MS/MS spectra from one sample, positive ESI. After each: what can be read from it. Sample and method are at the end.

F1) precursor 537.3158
327.0803 ... 10% "C18H16O4P+"
397.1590 ... 44% "C23H26O4P+"
467.2377 ... 99% "C28H36O4P+ loss of C5H10"
537.3165 ... 100% "C33H46O4P+ (precursor)"
Result: Best ion formula, uncertain: C33H46O4P+. Likely class: Organic phosphoric acids and derivatives. tR 16.2 min.
Possible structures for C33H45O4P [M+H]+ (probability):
0.36 tris[4-(2-methylbutan-2-yl)phenyl] phosphate, CCC(C)(C)c1ccc(OP(=O)(Oc2ccc(C(C)(C)CC)cc2)Oc2ccc(C(C)(C)CC)cc2)cc1
0.10 tris[2-(2-methylbutan-2-yl)phenyl] phosphate, CCC(C)(C)c1ccccc1OP(=O)(Oc1ccccc1C(C)(C)CC)Oc1ccccc1C(C)(C)CC
0.04 tris(2-pentylphenyl) phosphate, CCCCCc1ccccc1OP(=O)(Oc1ccccc1CCCCC)Oc1ccccc1CCCCC
0.04 tris(4-pentylphenyl) phosphate, CCCCCc1ccc(OP(=O)(Oc2ccc(CCCCC)cc2)Oc2ccc(CCCCC)cc2)cc1
0.46 not listed

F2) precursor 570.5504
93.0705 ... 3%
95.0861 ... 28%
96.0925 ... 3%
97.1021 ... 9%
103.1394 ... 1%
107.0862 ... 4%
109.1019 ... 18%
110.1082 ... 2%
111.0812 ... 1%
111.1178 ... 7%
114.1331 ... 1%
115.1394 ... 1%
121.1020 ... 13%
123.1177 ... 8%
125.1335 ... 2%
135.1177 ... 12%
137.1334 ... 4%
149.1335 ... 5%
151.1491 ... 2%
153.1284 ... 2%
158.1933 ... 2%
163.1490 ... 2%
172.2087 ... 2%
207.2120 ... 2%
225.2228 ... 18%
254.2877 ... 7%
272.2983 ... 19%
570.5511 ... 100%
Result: By mass alone: 163.1490 C12H19+, 153.1284 C10H17O+, 151.1491 C11H19+, 149.1335 C11H17+, 137.1334 C10H17+, 135.1177 C10H15+, 125.1335 C9H17+, 123.1177 C9H15+, 121.1020 C9H13+, 111.1178 C8H15+, 109.1019 C8H13+, 107.0862 C8H11+, 97.1021 C7H13+, 95.0861 C7H11+, 93.0705 C7H9+. tR 16.2 min.

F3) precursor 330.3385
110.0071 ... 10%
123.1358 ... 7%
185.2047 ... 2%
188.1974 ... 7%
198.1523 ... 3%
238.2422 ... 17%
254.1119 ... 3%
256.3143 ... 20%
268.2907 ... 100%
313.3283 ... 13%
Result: Best ion formula, uncertain: C20H44NO2+. Some main peaks are unassigned, so the spectrum may be mixed. tR 16.2 min.

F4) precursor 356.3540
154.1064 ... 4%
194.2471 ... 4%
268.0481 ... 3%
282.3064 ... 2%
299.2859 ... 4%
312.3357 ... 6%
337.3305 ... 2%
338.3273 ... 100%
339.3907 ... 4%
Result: Best ion formula, uncertain: C22H46NO2+. Some main peaks are unassigned, so the spectrum may be mixed. tR 16.3 min.

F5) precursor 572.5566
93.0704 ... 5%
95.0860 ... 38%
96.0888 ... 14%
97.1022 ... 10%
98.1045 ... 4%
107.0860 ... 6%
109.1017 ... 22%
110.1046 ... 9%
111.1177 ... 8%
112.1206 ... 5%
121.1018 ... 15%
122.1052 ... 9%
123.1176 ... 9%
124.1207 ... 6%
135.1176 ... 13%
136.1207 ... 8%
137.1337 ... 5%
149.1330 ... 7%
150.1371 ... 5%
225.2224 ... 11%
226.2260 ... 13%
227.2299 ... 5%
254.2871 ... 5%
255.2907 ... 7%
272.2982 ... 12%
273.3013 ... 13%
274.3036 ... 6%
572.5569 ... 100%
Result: By mass alone: 149.1330 C11H17+, 137.1337 C10H17+, 135.1176 C10H15+, 123.1176 C9H15+, 121.1018 C9H13+, 111.1177 C8H15+, 109.1017 C8H13+, 107.0860 C8H11+, 97.1022 C7H13+, 95.0860 C7H11+, 93.0704 C7H9+. tR 16.3 min.

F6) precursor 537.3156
327.0801 ... 9% "C18H16O4P+"
397.1588 ... 45% "C23H26O4P+"
467.2375 ... 98% "C28H36O4P+ loss of C5H10"
537.3163 ... 100% "C33H46O4P+ (precursor)"
Result: Best ion formula, uncertain: C33H46O4P+. Likely class: Organic phosphoric acids and derivatives. tR 16.3 min.
Possible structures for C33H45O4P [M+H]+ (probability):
0.36 tris[4-(2-methylbutan-2-yl)phenyl] phosphate, CCC(C)(C)c1ccc(OP(=O)(Oc2ccc(C(C)(C)CC)cc2)Oc2ccc(C(C)(C)CC)cc2)cc1
0.10 tris[2-(2-methylbutan-2-yl)phenyl] phosphate, CCC(C)(C)c1ccccc1OP(=O)(Oc1ccccc1C(C)(C)CC)Oc1ccccc1C(C)(C)CC
0.04 tris(2-pentylphenyl) phosphate, CCCCCc1ccccc1OP(=O)(Oc1ccccc1CCCCC)Oc1ccccc1CCCCC
0.04 tris(4-pentylphenyl) phosphate, CCCCCc1ccc(OP(=O)(Oc2ccc(CCCCC)cc2)Oc2ccc(CCCCC)cc2)cc1
0.46 not listed

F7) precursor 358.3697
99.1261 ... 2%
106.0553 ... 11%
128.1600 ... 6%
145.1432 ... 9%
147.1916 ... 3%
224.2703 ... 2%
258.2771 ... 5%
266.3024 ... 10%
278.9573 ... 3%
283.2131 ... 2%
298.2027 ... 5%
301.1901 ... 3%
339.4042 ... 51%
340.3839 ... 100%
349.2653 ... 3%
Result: Best ion formula, uncertain: C22H48NO2+. Some main peaks are unassigned, so the spectrum may be mixed. tR 16.3 min.

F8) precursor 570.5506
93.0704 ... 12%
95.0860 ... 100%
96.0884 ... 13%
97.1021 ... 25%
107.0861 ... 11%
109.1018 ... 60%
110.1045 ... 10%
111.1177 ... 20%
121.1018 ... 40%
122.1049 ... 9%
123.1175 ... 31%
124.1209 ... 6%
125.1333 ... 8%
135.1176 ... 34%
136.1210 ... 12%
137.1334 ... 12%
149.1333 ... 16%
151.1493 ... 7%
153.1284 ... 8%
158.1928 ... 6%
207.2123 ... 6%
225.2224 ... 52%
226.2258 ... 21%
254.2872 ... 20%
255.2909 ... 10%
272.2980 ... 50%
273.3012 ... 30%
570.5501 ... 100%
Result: Candidate ion formulas, none certain: C35H72NO4+ 0.24. By mass alone: 153.1284 C10H17O+, 151.1493 C11H19+, 149.1333 C11H17+, 137.1334 C10H17+, 135.1176 C10H15+, 125.1333 C9H17+, 123.1175 C9H15+, 121.1018 C9H13+, 111.1177 C8H15+, 109.1018 C8H13+, 107.0861 C8H11+, 97.1021 C7H13+, 95.0860 C7H11+, 93.0704 C7H9+. tR 16.4 min.

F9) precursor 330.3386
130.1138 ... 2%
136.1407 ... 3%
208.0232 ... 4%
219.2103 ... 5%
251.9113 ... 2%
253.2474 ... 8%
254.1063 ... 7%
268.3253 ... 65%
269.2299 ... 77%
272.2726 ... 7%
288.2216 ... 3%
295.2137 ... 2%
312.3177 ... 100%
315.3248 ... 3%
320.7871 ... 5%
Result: Best ion formula, uncertain: C20H44NO2+. Some main peaks are unassigned, so the spectrum may be mixed. tR 16.4 min.

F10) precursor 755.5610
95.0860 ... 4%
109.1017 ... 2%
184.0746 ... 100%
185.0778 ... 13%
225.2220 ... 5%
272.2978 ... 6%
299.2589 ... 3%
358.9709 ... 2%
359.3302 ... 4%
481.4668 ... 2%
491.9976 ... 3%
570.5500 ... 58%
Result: Candidate ion formulas, none certain: C45H75N2O7+ 0.26. tR 16.4 min.

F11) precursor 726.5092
146.9827 ... 100% "C2H5NaO4P+"
184.0746 ... 2%
211.2068 ... 3%
237.2225 ... 2%
413.2083 ... 3%
439.2244 ... 3%
521.4597 ... 45% "C33H61O4+"
543.4417 ... 64% "C33H60NaO4+"
667.4351 ... 26% "C35H65NaO8P+ loss of C3H9N"
726.5087 ... 10% "C38H74NNaO8P+ (precursor)"
Result: Ion C38H74NNaO8P+, likely [M+Na]+ of C38H74NO8P; structure open. Likely class: Glycerophospholipids. tR 16.4 min.

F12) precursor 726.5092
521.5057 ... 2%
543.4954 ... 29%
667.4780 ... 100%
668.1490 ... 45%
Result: Best ion formula, uncertain: C38H74NNaO8P+. A better scan would help confirm this. Some main peaks are unassigned, so the spectrum may be mixed. tR 16.4 min.

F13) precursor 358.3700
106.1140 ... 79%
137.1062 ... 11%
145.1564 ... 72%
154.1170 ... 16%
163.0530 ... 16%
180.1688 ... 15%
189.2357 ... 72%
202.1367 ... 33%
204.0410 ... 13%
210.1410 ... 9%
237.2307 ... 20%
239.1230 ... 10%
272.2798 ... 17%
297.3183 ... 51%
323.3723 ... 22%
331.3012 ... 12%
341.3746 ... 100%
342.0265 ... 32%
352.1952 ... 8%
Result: The ion is C22H48NO2+. tR 16.5 min.

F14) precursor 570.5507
93.0704 ... 3% "C7H9+"
95.0861 ... 31% "C7H11+"
96.0922 ... 3%
97.0658 ... 1% "C6H9O+"
97.1021 ... 8% "C7H13+"
99.0813 ... 2% "C6H11O+"
103.1400 ... 2%
107.0860 ... 4% "C8H11+"
109.1018 ... 16% "C8H13+"
110.1086 ... 2%
111.0818 ... 2% "C7H11O+"
111.1178 ... 6% "C8H15+"
121.1019 ... 14% "C9H13+"
123.1176 ... 8% "C9H15+"
125.1335 ... 3% "C9H17+"
130.1626 ... 1%
135.1178 ... 14% "C10H15+"
137.1333 ... 4% "C10H17+"
149.1333 ... 5% "C11H17+"
151.1494 ... 3% "C11H19+"
158.1937 ... 2%
163.1498 ... 2% "C12H19+"
172.2092 ... 2%
207.2126 ... 2% "C15H27+"
225.2226 ... 19% "C15H29O+"
254.2876 ... 8%
272.2981 ... 17%
570.5505 ... 100% "C35H72NO4+ (precursor)"
Result: Best ion formula, uncertain: C35H72NO4+. A better scan would help confirm this. tR 16.5 min.

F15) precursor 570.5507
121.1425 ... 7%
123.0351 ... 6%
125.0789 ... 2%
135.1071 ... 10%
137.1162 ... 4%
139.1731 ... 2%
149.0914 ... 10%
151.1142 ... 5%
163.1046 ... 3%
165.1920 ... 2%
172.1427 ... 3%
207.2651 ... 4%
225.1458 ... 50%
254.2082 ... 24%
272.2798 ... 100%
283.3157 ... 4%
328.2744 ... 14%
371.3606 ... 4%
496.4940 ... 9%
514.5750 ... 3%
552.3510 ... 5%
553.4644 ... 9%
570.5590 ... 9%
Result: Best ion formula, uncertain: C35H72NO4+. A better scan would help confirm this. Some main peaks are unassigned, so the spectrum may be mixed. tR 16.5 min.

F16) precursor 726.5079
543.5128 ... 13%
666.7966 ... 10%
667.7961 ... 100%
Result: Best ion formula, uncertain: C38H74NNaO8P+. A better scan would help confirm this. Some main peaks are unassigned, so the spectrum may be mixed. tR 16.6 min.

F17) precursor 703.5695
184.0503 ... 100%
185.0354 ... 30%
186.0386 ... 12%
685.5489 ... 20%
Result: Best ion formula, uncertain: C47H75O4+. A better scan would help confirm this. tR 16.6 min.

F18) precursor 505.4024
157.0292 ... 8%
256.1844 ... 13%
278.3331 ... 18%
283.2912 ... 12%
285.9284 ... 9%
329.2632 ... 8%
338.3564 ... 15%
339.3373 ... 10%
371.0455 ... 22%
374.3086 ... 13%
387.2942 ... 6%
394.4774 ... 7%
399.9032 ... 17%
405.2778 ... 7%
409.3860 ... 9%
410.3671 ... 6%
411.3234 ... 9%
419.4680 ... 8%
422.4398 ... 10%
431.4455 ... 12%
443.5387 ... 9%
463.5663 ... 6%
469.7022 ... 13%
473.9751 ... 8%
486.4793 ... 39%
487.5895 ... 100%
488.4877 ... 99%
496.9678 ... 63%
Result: Best ion formula, uncertain: C30H53N2O4+. A better scan would help confirm this. tR 16.6 min.

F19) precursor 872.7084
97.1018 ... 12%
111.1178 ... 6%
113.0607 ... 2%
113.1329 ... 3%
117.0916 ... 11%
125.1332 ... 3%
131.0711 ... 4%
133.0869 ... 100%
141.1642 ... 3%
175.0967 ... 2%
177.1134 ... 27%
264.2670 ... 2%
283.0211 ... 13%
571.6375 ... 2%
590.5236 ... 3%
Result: By mass alone: 133.0869 C6H13O3+, 117.0916 C6H13O2+, 111.1178 C8H15+, 97.1018 C7H13+. Commonly read as 133.0869 (polyethylene glycol unit), though other structures fit. tR 16.6 min.

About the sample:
Sample origin: Homo sapiens
MS platform: LTQ Orbitrap Velos
Study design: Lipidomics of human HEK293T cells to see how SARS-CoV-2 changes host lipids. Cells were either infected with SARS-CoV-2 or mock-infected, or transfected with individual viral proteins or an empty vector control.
Sample: material: cells; strain: HEK293T; treatment: viral protein NSP7 plasmid; time: 48 h
Study: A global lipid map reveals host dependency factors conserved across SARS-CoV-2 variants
